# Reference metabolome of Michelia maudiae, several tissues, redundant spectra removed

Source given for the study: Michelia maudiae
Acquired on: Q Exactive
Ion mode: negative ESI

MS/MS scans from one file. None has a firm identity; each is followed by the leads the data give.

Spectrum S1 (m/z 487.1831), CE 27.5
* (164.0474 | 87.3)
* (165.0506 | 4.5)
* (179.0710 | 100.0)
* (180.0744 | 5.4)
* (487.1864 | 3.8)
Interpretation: [M-H]- of C22H32O12; a weak lead is C=CCc1cc(OC)c(O)c(OC2OC(COC3OC(C)C(O)C(O)C3O)C(O)C(O)C2O)c1 or something close to it. Class: Organooxygen compounds. (p = 0.52).
Peak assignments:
  m/z 164.0474 C9H8O3-•
  m/z 179.0710 C10H11O3-
  m/z 487.1864 precursor
Possible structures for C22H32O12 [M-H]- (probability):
  C=CCc1cc(OC)c(O)c(OC2OC(COC3OC(C)C(O)C(O)C3O)C(O)C(O)C2O)c1: 0.39
  other: 0.61

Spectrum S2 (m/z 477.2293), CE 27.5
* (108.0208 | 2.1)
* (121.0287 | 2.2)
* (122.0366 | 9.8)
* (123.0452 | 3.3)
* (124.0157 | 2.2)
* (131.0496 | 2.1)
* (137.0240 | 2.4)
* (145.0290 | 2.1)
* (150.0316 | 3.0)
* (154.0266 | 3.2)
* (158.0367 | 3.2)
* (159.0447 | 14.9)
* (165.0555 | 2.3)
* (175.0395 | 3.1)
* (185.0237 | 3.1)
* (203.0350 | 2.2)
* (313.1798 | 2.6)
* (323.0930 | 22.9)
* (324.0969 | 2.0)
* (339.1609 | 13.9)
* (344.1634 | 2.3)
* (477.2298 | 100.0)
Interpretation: Small ions: 123.0452 C7H7O2-, 122.0366 C5H4N3O-, 108.0208 C4H2N3O-. Formula: undetermined. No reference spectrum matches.

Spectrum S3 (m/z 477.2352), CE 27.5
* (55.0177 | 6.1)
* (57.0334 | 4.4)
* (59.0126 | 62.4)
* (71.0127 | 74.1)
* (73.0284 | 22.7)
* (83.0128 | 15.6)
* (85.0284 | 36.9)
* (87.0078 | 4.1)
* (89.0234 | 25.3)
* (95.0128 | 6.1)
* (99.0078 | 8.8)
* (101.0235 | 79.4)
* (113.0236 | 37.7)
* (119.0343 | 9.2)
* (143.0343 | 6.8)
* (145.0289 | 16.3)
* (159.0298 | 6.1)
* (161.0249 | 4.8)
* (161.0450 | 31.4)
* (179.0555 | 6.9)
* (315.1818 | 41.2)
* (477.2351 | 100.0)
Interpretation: Losses from the precursor: C6H10O5 to 315.1818. Ranked ion formulas (unconfirmed): C23H33N4O7- (100% of fragment height). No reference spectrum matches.

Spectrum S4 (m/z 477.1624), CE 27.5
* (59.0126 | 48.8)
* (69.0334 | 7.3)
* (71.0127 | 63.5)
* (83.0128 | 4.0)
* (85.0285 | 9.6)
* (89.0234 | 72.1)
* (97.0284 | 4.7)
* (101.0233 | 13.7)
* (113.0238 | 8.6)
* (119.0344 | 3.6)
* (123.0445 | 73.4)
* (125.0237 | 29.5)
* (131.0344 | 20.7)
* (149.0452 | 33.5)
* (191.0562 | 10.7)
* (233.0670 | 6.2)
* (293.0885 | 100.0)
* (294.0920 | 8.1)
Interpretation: Ranked ion formulas (unconfirmed): C21H25N4O9- (91% of fragment height). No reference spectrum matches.

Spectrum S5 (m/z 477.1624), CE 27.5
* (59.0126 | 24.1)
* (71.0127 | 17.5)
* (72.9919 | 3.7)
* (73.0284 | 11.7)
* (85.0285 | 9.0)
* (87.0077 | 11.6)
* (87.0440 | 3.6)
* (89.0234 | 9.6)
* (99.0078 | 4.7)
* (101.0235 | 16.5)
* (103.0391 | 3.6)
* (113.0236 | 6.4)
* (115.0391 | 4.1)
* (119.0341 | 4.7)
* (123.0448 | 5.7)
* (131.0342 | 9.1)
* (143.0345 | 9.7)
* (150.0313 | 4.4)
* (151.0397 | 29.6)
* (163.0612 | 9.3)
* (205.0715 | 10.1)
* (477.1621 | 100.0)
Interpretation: Ion C20H29O13-, likely [M-H]- of C20H30O13; structure open.

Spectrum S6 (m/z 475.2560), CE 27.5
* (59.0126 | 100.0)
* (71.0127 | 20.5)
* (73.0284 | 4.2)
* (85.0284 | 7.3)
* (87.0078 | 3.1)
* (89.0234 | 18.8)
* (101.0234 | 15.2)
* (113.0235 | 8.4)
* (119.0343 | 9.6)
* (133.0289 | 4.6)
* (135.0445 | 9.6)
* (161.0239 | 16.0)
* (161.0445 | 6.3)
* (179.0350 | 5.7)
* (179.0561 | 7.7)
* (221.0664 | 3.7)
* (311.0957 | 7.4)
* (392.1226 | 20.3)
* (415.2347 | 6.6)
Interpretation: Ranked ion formulas (unconfirmed): C24H35N4O6- (80% of fragment height). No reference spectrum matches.

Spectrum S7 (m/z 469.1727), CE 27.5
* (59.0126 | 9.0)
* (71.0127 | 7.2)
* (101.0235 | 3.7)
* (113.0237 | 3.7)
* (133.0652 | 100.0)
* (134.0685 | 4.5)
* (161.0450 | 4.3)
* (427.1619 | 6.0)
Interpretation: Ranked ion formulas (unconfirmed): C23H25N4O7- (94% of fragment height). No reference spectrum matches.

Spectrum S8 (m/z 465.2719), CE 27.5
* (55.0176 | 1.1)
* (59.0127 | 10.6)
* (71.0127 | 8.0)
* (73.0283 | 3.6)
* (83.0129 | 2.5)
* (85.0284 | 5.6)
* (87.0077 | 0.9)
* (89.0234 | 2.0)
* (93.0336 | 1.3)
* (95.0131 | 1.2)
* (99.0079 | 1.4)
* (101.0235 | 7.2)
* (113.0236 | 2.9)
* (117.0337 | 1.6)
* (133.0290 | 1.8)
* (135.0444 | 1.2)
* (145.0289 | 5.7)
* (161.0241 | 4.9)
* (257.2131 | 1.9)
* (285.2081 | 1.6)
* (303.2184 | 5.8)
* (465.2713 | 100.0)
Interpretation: Losses from the precursor: C6H10O5 to 303.2184, C6H12O6 to 285.2081. Ranked ion formulas (unconfirmed): C23H37N4O6- (96% of fragment height). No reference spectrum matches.

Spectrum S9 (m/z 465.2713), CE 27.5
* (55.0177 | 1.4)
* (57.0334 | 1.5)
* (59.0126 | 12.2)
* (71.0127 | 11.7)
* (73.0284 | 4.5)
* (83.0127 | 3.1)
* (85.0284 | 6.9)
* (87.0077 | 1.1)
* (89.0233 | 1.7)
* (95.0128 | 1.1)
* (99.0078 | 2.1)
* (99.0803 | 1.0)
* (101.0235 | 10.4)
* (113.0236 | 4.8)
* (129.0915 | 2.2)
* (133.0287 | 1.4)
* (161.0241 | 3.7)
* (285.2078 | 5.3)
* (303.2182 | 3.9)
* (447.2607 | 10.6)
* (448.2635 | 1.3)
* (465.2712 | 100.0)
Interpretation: Losses from the precursor: H2O to 447.2607, C6H10O5 to 303.2182, C6H12O6 to 285.2078. Ranked ion formulas (unconfirmed): C23H37N4O6- (97% of fragment height). If right, neutral C23H38N4O6, [M-H]-. If C23H37N4O6-: fragment formulas: 447.2607 C23H35N4O5-, 303.2182 C16H31O5-, 285.2078 C16H29O4-, 161.0241 C9H5O3-, 129.0915 C7H13O2-. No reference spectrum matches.

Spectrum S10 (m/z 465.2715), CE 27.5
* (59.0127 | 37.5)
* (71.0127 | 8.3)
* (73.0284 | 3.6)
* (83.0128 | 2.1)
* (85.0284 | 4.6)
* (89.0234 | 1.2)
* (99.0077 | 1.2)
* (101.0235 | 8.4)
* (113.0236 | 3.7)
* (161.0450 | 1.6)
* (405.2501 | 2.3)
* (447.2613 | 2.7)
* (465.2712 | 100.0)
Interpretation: Ranked ion formulas (unconfirmed): C23H37N4O6- (98% of fragment height). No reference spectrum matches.

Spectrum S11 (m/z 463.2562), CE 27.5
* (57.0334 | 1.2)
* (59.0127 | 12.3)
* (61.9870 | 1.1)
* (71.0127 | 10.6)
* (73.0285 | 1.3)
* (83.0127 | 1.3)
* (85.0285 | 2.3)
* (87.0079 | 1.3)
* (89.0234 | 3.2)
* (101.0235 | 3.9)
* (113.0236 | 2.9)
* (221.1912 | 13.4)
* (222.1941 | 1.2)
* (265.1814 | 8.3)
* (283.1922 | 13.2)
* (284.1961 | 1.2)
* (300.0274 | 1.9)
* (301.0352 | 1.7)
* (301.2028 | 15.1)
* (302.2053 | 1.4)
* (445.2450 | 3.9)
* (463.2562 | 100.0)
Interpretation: Losses from the precursor: C6H10O5 to 301.2028, C6H12O6 to 283.1922. Ranked ion formulas (unconfirmed): C23H35N4O6- (85% of fragment height). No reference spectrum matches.

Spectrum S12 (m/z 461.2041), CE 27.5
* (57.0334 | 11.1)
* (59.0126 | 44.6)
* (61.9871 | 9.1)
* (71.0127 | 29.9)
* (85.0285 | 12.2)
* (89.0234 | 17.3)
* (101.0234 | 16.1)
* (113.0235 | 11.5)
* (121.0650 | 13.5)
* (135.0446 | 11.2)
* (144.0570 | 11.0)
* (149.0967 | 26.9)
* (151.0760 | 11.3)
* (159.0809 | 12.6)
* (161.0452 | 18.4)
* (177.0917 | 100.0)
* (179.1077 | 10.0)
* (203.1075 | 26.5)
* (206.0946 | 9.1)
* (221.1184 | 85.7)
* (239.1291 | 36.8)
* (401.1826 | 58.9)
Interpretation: Ion C21H33O11-, likely [M+CH3COO]- of C19H30O9; structure open. (p = 0.84).
Peak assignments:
  m/z 135.0446 C8H7O2-
  m/z 149.0967 C10H13O-
  m/z 151.0760 C9H11O2-
  m/z 159.0809 C11H11O-
  m/z 161.0452 C6H9O5-
  m/z 177.0917 C11H13O2-
  m/z 179.1077 C11H15O2-
  m/z 203.1075 C13H15O2-
  m/z 221.1184 C13H17O3-
  m/z 239.1291 C13H19O4-
  m/z 401.1826 C19H29O9-

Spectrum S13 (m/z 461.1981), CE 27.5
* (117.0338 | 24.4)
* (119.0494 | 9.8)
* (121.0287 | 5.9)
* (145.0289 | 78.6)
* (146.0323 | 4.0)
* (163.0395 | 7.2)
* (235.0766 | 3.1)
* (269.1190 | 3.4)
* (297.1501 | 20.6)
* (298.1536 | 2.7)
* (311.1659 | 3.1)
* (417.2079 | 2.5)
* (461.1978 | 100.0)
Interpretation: Ion C28H29O6-, likely [M-H]- of C28H30O6; structure open. (p = 0.80).
Peak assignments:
  m/z 117.0338 C8H5O-
  m/z 119.0494 C8H7O-
  m/z 121.0287 C7H5O2-
  m/z 145.0289 C9H5O2-
  m/z 163.0395 C9H7O3-
  m/z 269.1190 C17H17O3-
  m/z 297.1501 C19H21O3-
  m/z 461.1978 precursor

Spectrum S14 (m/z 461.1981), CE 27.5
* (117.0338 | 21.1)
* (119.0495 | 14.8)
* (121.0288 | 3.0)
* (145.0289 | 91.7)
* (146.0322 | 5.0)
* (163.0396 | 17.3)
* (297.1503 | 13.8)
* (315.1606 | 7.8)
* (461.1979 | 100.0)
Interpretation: Ion C28H29O6-, likely [M-H]- of C28H30O6; structure open. (p = 0.81).
Peak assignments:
  m/z 117.0338 C8H5O-
  m/z 119.0495 C8H7O-
  m/z 145.0289 C9H5O2-
  m/z 163.0396 C9H7O3-
  m/z 297.1503 C19H21O3-
  m/z 315.1606 C19H23O4-
  m/z 461.1979 precursor

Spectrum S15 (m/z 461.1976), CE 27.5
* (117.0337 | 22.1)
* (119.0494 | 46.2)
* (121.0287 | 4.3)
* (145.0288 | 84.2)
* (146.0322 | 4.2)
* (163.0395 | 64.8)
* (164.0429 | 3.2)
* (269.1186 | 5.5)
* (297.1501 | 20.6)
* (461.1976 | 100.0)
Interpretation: Best ion formula, uncertain: C28H29O6-. (p = 0.81).
Peak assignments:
  m/z 121.0287 C7H5O2-
  m/z 145.0288 C9H5O2-
  m/z 163.0395 C9H7O3-
  m/z 269.1186 C17H17O3-
  m/z 297.1501 C19H21O3-
  m/z 461.1976 precursor

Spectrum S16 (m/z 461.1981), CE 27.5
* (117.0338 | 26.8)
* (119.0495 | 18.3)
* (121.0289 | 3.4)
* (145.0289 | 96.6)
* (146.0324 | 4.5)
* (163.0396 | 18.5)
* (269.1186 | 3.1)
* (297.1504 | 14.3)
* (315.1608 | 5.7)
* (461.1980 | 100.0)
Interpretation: Ion C28H29O6-, likely [M-H]- of C28H30O6; structure open. (p = 0.81).
Peak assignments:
  m/z 117.0338 C8H5O-
  m/z 119.0495 C8H7O-
  m/z 145.0289 C9H5O2-
  m/z 163.0396 C9H7O3-
  m/z 297.1504 C19H21O3-
  m/z 315.1608 C19H23O4-
  m/z 461.1980 precursor

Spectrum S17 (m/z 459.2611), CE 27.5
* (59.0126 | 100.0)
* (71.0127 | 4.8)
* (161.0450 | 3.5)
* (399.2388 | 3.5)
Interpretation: Ranked ion formulas (unconfirmed): C24H35N4O5- (80% of fragment height). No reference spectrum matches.

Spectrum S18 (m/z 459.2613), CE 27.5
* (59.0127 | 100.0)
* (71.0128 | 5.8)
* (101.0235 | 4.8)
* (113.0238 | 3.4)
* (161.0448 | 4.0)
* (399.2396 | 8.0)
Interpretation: Ranked ion formulas (unconfirmed): C24H35N4O5- (89% of fragment height). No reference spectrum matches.

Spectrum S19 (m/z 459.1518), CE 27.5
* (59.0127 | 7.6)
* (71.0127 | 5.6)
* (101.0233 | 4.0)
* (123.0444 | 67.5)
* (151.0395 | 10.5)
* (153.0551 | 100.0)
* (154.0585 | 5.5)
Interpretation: Ranked ion formulas (unconfirmed): C21H23N4O8- (92% of fragment height). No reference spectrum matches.

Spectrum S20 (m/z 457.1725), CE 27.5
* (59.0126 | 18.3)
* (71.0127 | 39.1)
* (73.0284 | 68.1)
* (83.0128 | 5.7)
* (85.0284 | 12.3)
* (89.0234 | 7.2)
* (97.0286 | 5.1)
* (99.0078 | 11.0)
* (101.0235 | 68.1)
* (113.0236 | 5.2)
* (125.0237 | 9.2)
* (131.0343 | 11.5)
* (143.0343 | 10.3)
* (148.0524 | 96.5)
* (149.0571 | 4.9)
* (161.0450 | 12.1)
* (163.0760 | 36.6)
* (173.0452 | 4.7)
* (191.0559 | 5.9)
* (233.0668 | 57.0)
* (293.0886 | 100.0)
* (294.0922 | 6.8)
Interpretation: Ranked ion formulas (unconfirmed): C22H25N4O7- (90% of fragment height). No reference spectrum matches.

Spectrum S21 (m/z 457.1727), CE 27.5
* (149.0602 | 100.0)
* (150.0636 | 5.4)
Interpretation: [M-H]- of C21H30O11; a weak lead is C=CCc1ccc(OC2OC(COC3OC(C)C(O)C(O)C3O)C(O)C(O)C2O)c(O)c1 or something close to it. (p = 0.52).
Peak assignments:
  m/z 149.0602 C9H9O2-
Possible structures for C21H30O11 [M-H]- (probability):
  C=CCc1ccc(OC2OC(COC3OC(C)C(O)C(O)C3O)C(O)C(O)C2O)c(O)c1: 0.21
  C=CCc1ccc(O)c(OC2OC(COC3OC(C)C(O)C(O)C3O)C(O)C(O)C2O)c1: 0.06
  other: 0.73

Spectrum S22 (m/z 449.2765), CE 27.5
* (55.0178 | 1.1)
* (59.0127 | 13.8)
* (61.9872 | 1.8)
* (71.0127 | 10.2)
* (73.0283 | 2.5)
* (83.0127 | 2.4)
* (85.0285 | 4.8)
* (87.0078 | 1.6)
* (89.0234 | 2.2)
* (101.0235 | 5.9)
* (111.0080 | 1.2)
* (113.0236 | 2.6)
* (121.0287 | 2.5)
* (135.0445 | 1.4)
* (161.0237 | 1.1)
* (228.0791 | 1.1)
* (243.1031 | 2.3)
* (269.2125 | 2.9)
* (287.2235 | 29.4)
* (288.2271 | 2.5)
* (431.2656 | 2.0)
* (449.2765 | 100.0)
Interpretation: Losses from the precursor: C6H10O5 to 287.2235. Ranked ion formulas (unconfirmed): C23H37N4O5- (92% of fragment height). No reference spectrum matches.
